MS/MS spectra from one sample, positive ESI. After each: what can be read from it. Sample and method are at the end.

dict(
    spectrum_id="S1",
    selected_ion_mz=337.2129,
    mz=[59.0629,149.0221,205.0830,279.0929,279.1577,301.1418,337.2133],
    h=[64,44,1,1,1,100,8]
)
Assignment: Likely metal adduct ion. RT 324 s.

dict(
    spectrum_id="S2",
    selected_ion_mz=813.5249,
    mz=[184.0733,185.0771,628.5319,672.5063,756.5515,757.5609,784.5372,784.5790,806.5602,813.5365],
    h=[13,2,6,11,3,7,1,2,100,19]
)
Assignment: Tentative composition C47H75NO8P+. The selected precursor is its M+1 isotope peak. RT 340 s.

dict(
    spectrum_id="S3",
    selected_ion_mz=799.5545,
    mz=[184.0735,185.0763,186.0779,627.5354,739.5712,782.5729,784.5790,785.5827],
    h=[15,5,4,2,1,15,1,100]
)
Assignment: Tentative composition C41H81N2NaO9P+. Another ion of the same compound would help confirm this. Much of the strong signal is not assigned to this ion. RT 365 s.

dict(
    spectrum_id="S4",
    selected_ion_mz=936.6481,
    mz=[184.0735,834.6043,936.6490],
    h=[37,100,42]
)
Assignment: A weak lead: PC 48:11, C56H90NO8P, [M+H]+. RT 407 s.
Assigned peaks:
184.0735 = C5H15NO4P+
936.6490 = precursor

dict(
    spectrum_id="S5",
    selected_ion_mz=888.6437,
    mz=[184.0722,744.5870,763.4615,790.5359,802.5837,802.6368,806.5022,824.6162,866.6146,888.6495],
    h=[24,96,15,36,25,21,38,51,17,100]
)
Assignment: Tentative composition C52H89NO8P+. The selected precursor is its M+2 isotope peak. RT 417 s.

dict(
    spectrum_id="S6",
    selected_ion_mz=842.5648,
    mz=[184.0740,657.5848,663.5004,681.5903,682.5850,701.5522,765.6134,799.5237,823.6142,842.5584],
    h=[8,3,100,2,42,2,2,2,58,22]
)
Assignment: A weak lead: PE 42:6, C47H82NO8P, [M+Na]+. Another ion of the same compound would help confirm this. RT 445 s.

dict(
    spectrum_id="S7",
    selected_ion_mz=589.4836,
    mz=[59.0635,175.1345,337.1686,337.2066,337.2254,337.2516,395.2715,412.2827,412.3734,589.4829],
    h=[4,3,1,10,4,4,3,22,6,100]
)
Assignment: Tentative composition C35H66NaO5+. Another ion of the same compound would help confirm this. RT 449 s.

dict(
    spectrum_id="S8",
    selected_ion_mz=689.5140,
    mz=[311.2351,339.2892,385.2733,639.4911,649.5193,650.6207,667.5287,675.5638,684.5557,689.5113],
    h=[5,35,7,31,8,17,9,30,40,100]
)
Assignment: Composition C43H70NaO5+; not identified further. Another ion of the same compound would help confirm this. RT 450 s.

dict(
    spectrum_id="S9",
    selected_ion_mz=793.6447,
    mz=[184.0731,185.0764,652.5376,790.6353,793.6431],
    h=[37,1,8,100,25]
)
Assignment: Tentative composition C43H90N2O8P+. Much of the strong signal is not assigned to this ion. RT 459 s.

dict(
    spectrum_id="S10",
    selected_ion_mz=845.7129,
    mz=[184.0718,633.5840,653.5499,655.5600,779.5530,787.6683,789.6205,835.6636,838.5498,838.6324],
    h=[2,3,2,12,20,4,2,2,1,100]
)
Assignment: Tentative composition C48H98N2O7P+. Much of the strong signal is not assigned to this ion. RT 460 s.

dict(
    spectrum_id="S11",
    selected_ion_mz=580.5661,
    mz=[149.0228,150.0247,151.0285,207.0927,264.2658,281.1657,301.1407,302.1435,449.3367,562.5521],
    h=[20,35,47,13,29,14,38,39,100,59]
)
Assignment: Tentative composition C37H74NO3+. Much of the strong signal is not assigned to this ion. RT 462 s.

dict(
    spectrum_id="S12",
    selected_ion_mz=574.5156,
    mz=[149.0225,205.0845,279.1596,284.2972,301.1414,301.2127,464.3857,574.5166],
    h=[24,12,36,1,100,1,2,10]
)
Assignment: Composition C35H69NNaO3+; not identified further. Another ion of the same compound would help confirm this. RT 467 s.

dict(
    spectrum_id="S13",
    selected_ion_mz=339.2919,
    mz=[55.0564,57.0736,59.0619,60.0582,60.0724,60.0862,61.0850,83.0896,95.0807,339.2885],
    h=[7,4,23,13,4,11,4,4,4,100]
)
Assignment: Formula: undetermined. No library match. RT 476 s.

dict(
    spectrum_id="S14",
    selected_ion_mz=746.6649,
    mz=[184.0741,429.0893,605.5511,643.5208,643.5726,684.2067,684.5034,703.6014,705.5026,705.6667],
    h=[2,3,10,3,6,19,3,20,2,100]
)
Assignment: Tentative formulas, best first: C47H88NO5+ 0.43. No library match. RT 483 s.

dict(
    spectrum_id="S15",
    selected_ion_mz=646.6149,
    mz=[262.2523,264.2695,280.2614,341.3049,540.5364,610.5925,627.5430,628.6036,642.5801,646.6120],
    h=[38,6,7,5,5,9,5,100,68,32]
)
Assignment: A weak lead: Cer 42:3;O2, C42H79NO3, [M+H]+. RT 485 s.
Assigned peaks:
262.2523 = C18H32N+
264.2695 = C18H34N+
341.3049 = C21H41O3+
540.5364 = C34H70NO3+
610.5925 = C42H76NO+ (2 H2O lost)
628.6036 = C42H78NO2+ (H2O lost)
646.6120 = precursor

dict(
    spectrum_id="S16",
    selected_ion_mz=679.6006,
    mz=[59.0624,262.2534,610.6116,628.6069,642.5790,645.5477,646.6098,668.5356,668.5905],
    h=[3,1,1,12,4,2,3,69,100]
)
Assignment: Tentative composition C41H79N2O5+. Another ion of the same compound would help confirm this. Much of the strong signal is not assigned to this ion. RT 485 s.

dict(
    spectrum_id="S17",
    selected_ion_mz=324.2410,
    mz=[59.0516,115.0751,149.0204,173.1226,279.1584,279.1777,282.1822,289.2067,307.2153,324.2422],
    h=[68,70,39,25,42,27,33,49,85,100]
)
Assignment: Precursor loses NH3 to 307.2153. Formula: undetermined. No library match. RT 487 s.

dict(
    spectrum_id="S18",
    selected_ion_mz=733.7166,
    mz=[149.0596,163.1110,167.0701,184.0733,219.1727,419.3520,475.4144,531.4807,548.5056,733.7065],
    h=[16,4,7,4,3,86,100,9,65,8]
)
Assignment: Tentative formulas, best first: C47H93N2O3+ 0.11. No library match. RT 488 s.

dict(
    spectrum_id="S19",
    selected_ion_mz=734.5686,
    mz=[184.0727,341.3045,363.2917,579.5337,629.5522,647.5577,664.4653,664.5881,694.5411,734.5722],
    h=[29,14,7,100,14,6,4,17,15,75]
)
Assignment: C40H81NO8P+; most likely C40H80NO8P as [M+H]+. No structure assigned. RT 495 s.
Assigned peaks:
184.0727 = C5H15NO4P+
341.3045 = C21H41O3+
579.5337 = C37H71O4+
694.5411 = C37H77NO8P+ (C3H4 lost)
734.5722 = precursor
Ranked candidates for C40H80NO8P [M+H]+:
CCCCCCCCCCCCCCCCC(=O)OCC(COP(=O)(O)OCCNC)OC(=O)CCCCCCCCCCCCCCCC (0.30)
PE-NMe(16:0/18:0), CCCCCCCCCCCCCCCCCC(=O)OC(COC(=O)CCCCCCCCCCCCCCC)COP(=O)(O)OCCNC (0.03)
none of these (0.67)

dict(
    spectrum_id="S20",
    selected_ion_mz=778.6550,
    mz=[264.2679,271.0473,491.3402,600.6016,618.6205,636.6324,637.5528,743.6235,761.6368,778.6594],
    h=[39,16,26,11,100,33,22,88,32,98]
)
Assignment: Likely the lipid HexCer 41:2;O2 (C47H89NO8, [M+H-H2O]+). RT 521 s.

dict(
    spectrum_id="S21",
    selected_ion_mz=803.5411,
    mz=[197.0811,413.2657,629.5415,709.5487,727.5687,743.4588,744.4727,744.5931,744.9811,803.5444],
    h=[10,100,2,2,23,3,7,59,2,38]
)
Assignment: Tentative composition C48H76NaO8+. A better scan would help confirm this. RT 527 s.
Assigned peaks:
197.0811 = C10H13O4+
413.2657 = C24H38NaO4+
803.5444 = precursor

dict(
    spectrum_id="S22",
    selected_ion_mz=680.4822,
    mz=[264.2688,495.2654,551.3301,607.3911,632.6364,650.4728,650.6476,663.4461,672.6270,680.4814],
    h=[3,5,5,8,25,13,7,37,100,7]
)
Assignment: Tentative composition C42H67NO4P+. A better scan would help confirm this. Much of the strong signal is not assigned to this ion. RT 534 s.

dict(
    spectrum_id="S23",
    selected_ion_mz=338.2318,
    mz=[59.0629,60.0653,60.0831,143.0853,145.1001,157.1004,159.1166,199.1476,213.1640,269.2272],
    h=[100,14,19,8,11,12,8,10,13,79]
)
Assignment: Low-mass fragments fit 159.1166 C12H15+. Formula: undetermined. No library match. RT 541 s.

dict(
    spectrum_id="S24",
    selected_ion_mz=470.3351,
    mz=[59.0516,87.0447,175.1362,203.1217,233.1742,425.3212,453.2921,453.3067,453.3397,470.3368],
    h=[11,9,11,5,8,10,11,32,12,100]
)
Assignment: Low-mass fragments fit 87.0447 C4H7O2+. Formula: undetermined. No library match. RT 547 s.

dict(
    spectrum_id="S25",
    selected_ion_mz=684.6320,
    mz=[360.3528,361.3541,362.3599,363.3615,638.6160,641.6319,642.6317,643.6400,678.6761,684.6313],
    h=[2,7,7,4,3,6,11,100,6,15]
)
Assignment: Likely inorganic or metal-containing ion. RT 551 s.

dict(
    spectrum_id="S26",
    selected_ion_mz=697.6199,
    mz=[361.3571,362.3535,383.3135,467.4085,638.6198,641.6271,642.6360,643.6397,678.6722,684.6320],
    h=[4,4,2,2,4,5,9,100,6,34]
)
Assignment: Likely inorganic or metal-containing ion. RT 551 s.

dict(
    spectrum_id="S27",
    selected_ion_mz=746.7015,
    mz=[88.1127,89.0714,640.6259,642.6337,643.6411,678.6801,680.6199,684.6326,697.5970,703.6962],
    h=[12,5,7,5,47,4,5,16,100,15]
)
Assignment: Precursor loses HNCO to 703.6962. Low-mass fragments fit 89.0714 C3H9N2O+, 88.1127 C5H14N+. Formula: undetermined. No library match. RT 552 s.

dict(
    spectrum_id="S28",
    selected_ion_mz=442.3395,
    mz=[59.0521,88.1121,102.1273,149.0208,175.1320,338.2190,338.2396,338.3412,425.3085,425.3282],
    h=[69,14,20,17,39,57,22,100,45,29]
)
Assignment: Low-mass fragments fit 102.1273 C6H16N+, 88.1121 C5H14N+. Formula: undetermined. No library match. RT 562 s.

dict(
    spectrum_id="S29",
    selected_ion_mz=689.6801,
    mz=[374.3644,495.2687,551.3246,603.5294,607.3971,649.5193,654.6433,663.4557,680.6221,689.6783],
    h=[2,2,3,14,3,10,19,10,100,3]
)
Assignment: Likely inorganic or metal-containing ion. RT 563 s.

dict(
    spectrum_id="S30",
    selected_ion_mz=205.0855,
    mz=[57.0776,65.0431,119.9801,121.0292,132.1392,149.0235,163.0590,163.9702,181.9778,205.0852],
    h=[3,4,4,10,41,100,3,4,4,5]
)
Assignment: Tentatively Monobutyl phthalate, CCCCOC(=O)c1ccccc1C(=O)O or a related isomer (C12H14O4, [M+H-H2O]+). A better scan would help confirm this. RT 580 s.
Assigned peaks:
121.0292 = C7H5O2+ (C5H8O lost)
149.0235 = C8H5O3+ (C4H8 lost)
205.0852 = precursor
Ranked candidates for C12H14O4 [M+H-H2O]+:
Monobutyl phthalate, CCCCOC(=O)c1ccccc1C(=O)O (0.38)
none of these (0.62)

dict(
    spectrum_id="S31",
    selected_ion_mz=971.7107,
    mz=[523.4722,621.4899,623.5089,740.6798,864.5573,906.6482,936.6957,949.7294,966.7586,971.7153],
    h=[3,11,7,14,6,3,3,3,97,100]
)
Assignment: Tentative composition C63H96NaO6+. Another ion of the same compound would help confirm this. RT 587 s.

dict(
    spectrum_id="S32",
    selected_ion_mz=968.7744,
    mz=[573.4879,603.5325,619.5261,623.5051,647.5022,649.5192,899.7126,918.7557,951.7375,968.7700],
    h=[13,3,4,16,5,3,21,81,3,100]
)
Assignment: Tentative composition C63H102NO6+. A better scan would help confirm this. RT 591 s.
Assigned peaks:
573.4879 = C37H65O4+
603.5325 = C39H71O4+
619.5261 = C46H67+
623.5051 = C41H67O4+
647.5022 = C43H67O4+
649.5192 = C43H69O4+
899.7126 = C59H95O6+ (C4H7N lost)
918.7557 = C59H100NO6+ (C4H2 lost)
968.7700 = precursor

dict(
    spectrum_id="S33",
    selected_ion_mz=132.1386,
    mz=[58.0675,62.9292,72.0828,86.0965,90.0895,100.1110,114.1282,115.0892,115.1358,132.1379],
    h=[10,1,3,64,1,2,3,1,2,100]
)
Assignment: C7H18NO+; most likely C7H17NO as [M+H]+. No structure assigned. Class: Organonitrogen compounds. RT 593 s.
Assigned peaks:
86.0965 = C5H12N+ (C2H6O lost)
114.1282 = C7H16N+ (H2O lost)
132.1379 = precursor
Ranked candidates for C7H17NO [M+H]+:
N-methyl-N-propylpropan-1-amine oxide, CCC[N+](C)([O-])CCC (in silico) (0.13)
none of these (0.87)

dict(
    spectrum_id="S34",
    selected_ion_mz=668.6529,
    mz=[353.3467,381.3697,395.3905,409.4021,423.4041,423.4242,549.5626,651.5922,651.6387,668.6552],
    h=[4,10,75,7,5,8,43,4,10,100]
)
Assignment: Tentative formulas, best first: C42H86NO4+ 0.36. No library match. RT 605 s.

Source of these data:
Sample origin: Mus musculus
Time: 1 year old
Material: retinal tissue
Genotype: wild type
Dataset: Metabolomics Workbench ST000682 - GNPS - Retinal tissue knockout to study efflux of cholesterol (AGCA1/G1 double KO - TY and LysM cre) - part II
